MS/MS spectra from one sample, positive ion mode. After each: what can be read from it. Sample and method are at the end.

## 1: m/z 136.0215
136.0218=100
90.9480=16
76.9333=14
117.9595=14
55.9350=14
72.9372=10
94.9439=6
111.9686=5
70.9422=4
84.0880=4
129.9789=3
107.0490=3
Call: Reads as inorganic or metal-containing ion. Estimated probability 0.80. RT = 0.1 min

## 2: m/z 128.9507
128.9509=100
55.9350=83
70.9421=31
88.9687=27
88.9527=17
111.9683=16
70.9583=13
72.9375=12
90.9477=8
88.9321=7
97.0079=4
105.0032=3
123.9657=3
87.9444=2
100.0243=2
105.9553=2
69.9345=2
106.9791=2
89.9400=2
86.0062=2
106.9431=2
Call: Reads as inorganic or metal-containing ion. Estimated probability 0.80. RT = 0.1 min

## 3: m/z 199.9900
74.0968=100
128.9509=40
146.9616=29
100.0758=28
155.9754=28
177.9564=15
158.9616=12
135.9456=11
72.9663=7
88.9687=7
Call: Reads as inorganic or metal-containing ion. Estimated probability 0.80. RT = 0.1 min

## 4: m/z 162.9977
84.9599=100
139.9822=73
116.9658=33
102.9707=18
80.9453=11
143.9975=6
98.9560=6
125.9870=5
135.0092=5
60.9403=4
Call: Reads as inorganic or metal-containing ion. A better scan would help confirm this. Estimated probability 0.75. RT = 0.1 min

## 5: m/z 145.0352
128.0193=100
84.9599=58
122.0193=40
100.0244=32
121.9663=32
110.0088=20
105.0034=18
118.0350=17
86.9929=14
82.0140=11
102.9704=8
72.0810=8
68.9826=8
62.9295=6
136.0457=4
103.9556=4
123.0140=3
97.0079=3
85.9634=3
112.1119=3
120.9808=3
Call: Probably not a sample metabolite as such: magnesium adduct ion, MgC5H8NONa+. Estimated probability 0.56. RT = 0.2 min

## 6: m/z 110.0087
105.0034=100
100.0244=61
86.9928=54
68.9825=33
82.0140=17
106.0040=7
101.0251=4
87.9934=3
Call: Probably not a sample metabolite as such: magnesium adduct ion, MgC3H4NO2+. Estimated probability 0.96. RT = 0.2 min

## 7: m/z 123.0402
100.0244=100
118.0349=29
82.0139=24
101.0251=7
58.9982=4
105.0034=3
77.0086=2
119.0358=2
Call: Probably not a sample metabolite as such: magnesium adduct ion, MgC4H7N2O+. Estimated probability 0.89. RT = 0.2 min

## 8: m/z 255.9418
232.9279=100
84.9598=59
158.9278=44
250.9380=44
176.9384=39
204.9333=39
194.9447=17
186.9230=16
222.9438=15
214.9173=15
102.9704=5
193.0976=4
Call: Reads as inorganic or metal-containing ion. Estimated probability 0.80. RT = 0.2 min

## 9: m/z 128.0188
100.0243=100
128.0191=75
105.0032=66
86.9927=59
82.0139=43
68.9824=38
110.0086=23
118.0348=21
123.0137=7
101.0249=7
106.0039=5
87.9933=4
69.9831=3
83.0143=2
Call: Probably not a sample metabolite as such: magnesium adduct ion, MgC3H6NO3+. Estimated probability 0.73. RT = 0.2 min

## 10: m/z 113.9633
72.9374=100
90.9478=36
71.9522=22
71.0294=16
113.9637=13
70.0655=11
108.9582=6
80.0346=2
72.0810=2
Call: Probably not a sample metabolite as such: iron adduct ion, FeC2H4NO+. Estimated probability 0.97. RT = 0.2 min

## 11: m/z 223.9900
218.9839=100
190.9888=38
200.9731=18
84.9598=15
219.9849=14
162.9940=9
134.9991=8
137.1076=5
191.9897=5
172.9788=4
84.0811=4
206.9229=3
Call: Reads as metal adduct ion. Estimated probability 0.58. RT = 0.2 min

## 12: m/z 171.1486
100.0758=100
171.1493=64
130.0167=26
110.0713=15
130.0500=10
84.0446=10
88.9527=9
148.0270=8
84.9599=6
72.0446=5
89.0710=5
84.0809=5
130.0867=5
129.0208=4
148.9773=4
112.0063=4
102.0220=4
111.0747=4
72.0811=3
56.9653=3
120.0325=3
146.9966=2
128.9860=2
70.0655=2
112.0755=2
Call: Ion formula C9H19N2O+; adduct and structure open. A better scan would help confirm this. Estimated probability 0.92. RT = 0.2 min.
Assigned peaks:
72.0446 C3H6NO+ (C6H13N lost)
84.0446 C4H6NO+ (C5H13N lost)
84.0809 C5H10N+ (C4H9NO lost)
89.0710 C3H9N2O+ (C6H10 lost)
100.0758 C5H10NO+ (C4H9N lost)
171.1493 C9H19N2O+ (precursor)

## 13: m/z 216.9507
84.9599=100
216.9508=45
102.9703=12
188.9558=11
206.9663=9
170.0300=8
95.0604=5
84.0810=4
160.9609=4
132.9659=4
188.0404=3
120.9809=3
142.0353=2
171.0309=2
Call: Reads as inorganic or metal-containing ion. Estimated probability 0.80. RT = 0.2 min

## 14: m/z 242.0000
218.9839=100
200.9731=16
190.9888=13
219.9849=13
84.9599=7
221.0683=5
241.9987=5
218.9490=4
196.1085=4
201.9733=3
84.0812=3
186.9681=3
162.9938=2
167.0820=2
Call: Reads as inorganic or metal-containing ion. Estimated probability 0.80. RT = 0.2 min

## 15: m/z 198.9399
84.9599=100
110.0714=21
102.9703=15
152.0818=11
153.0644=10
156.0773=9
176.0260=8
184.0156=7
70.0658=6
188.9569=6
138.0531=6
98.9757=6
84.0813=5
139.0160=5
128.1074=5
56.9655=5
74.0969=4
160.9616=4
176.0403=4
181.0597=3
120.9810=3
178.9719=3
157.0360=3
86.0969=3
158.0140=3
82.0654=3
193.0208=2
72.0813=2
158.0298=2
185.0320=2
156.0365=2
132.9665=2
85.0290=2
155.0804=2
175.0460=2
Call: Probably not a sample metabolite as such: calcium adduct ion, CaCH3O9+. Estimated probability 0.62. RT = 0.2 min

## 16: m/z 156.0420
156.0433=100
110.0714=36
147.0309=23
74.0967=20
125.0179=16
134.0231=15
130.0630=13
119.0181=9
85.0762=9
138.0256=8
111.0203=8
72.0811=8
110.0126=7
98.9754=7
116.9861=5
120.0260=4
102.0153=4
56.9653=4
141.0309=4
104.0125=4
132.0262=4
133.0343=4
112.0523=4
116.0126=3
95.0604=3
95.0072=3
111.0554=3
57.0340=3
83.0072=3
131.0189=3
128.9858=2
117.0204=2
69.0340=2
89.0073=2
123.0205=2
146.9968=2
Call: Reads as inorganic or metal-containing ion. A better scan would help confirm this. Estimated probability 0.78. RT = 0.2 min

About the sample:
Organism: Rattus norvegicus
Instrument: Q Exactive
Preparation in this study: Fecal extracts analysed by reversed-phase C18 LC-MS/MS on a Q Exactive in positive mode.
Setting: normal light-dark cycle
Material: feces
Treatment: prebiotic diet
Data set: ONR Primary - Rat - fecal
